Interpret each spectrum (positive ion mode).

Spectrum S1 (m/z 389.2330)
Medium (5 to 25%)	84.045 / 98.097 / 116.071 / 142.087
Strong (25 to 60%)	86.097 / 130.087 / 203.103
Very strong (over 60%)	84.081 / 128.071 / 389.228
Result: Low-mass fragments fit 142.087 C7H12NO2+, 130.087 C6H12NO2+, 128.071 C6H10NO2+, 116.071 C5H10NO2+, 98.097 C6H12N+, 86.097 C5H12N+, 84.081 C5H10N+, 84.045 C4H6NO+. Possible markers: 86.097 (leucine or isoleucine immonium), 84.081 (lysine or pipecolate immonium). Elutes at 3.0 min.

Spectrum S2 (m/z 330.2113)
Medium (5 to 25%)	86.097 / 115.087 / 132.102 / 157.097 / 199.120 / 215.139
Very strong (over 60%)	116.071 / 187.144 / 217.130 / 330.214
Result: Low-mass fragments fit 132.102 C6H14NO2+, 116.071 C5H10NO2+, 115.087 C5H11N2O+, 86.097 C5H12N+. Possible markers: 86.097 (leucine or isoleucine immonium). Elutes at 2.8 min.

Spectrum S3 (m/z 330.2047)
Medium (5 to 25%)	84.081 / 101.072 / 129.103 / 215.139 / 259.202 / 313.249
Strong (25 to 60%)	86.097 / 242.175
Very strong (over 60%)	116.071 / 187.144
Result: Low-mass fragments fit 129.103 C6H13N2O+, 116.071 C5H10NO2+, 101.072 C4H9N2O+, 86.097 C5H12N+, 84.081 C5H10N+. Possible markers: 86.097 (leucine or isoleucine immonium), 84.081 (lysine or pipecolate immonium). Elutes at 3.1 min.

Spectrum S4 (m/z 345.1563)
Medium (5 to 25%)	86.097 [C5H12N+] / 116.071 [C5H10NO2+] / 128.071 [C6H10NO2+]
Strong (25 to 60%)	84.081 [C5H10N+] / 98.097 [C6H12N+] / 142.087 [C7H12NO2+] / 159.113 [C7H15N2O2+]
Very strong (over 60%)	110.072 [C5H8N3+] / 152.082 [C7H10N3O+] / 180.077 [C8H10N3O2+]
Result: Likely CC(=O)NC(Cc1cnc[nH]1)C(=O)NC(Cc1ccccc1)C(=O)O or a close isomer (C17H20N4O4, [M+H]+). Class: Carboxylic acids and derivatives. Estimated probability 0.74. Elutes at 3.1 min.
Structure candidates for C17H20N4O4 [M+H]+, most likely first: CC(=O)NC(Cc1cnc[nH]1)C(=O)NC(Cc1ccccc1)C(=O)O (74%); something else (26%)

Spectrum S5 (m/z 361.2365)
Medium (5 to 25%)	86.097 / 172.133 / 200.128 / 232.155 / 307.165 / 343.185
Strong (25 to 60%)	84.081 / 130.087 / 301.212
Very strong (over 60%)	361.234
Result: Low-mass fragments fit 130.087 C6H12NO2+, 86.097 C5H12N+, 84.081 C5H10N+. Possible markers: 84.081 (lysine or pipecolate immonium). Elutes at 2.9 min.

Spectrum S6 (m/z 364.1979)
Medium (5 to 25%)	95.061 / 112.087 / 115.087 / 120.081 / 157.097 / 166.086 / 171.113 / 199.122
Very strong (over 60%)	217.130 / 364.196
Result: Low-mass fragments fit 120.081 C8H10N+, 115.087 C5H11N2O+, 112.087 C5H10N3+, 95.061 C5H7N2+. Possible markers: 120.081 (phenylalanine immonium). Ranked ion formulas (unconfirmed): C17H26N5O4+ 0.26. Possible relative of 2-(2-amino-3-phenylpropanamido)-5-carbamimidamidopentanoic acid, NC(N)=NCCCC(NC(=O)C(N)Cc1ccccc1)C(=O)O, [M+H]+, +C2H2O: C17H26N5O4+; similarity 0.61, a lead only. Elutes at 3.1 min.

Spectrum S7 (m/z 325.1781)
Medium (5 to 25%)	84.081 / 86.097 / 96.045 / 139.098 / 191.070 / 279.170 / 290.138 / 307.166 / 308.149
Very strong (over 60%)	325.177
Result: Low-mass fragments fit 139.098 C6H11N4+, 96.045 C5H6NO+, 86.097 C5H12N+, 84.081 C5H10N+. Possible markers: 86.097 (leucine or isoleucine immonium), 84.081 (lysine or pipecolate immonium). Elutes at 2.8 min.

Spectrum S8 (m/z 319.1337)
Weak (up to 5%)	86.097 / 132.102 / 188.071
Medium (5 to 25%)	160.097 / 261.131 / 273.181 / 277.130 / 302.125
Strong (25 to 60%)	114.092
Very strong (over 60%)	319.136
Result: Low-mass fragments fit 132.102 C6H14NO2+, 114.092 C6H12NO+, 86.097 C5H12N+. Elutes at 2.9 min.

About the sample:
Sample origin: Mus musculus
Acquired on: Q Exactive
Study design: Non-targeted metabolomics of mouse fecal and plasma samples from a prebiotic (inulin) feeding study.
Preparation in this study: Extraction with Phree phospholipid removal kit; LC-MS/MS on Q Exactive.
Treatment: inulin prebiotic
Material: feces
Extract: Phree phospholipid removal kit
Dataset: Plasma and Fecal Samples
Keywords: metabolomics, plasma
